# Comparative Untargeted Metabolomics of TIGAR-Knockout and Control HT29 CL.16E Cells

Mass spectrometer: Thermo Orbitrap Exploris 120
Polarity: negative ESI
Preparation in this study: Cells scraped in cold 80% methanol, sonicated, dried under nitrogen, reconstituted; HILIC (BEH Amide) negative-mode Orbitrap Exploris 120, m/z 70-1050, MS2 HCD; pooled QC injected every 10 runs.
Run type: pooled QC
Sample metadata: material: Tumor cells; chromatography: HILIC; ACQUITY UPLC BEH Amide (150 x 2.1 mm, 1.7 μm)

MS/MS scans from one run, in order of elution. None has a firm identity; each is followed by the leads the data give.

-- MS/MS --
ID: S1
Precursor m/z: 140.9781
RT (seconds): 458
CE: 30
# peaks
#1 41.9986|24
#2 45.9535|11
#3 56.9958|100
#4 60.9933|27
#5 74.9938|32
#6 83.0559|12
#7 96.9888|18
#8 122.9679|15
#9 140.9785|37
Neutral losses: H2O to 122.9679, CO2 to 96.9888.

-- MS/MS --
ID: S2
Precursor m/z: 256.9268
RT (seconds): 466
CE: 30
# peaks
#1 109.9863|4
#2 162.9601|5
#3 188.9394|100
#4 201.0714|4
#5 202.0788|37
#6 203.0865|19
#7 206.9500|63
Likely inorganic or metal-containing ion. Estimated probability 0.80.

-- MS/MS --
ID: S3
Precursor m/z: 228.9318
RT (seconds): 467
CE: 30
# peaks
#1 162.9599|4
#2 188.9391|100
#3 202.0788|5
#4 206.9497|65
Likely inorganic or metal-containing ion. Estimated probability 0.80.

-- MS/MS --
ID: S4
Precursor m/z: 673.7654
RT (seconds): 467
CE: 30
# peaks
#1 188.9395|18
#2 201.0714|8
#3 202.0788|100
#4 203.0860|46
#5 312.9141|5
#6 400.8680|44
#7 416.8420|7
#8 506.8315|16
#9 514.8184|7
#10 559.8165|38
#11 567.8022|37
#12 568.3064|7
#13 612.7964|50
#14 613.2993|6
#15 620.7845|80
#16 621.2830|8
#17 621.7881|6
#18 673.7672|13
Likely inorganic or metal-containing ion. Estimated probability 0.65.

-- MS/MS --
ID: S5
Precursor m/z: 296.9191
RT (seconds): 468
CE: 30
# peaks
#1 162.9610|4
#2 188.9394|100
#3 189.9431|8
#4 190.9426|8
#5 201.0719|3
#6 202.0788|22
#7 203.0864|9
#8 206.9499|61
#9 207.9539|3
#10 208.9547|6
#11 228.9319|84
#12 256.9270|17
Likely inorganic or metal-containing ion. Estimated probability 0.80.

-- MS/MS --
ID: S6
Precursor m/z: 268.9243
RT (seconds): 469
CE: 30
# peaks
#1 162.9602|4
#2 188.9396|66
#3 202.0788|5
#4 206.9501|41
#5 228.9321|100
Likely inorganic or metal-containing ion. Estimated probability 0.80.

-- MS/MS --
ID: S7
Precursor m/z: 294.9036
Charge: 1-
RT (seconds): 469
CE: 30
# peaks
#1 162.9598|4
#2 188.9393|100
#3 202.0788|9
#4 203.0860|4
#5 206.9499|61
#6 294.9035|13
Likely inorganic or metal-containing ion. Estimated probability 0.80.

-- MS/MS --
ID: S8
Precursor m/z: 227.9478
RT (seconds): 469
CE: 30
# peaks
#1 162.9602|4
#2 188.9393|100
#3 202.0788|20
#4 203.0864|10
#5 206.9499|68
Likely inorganic or metal-containing ion. Estimated probability 0.80.
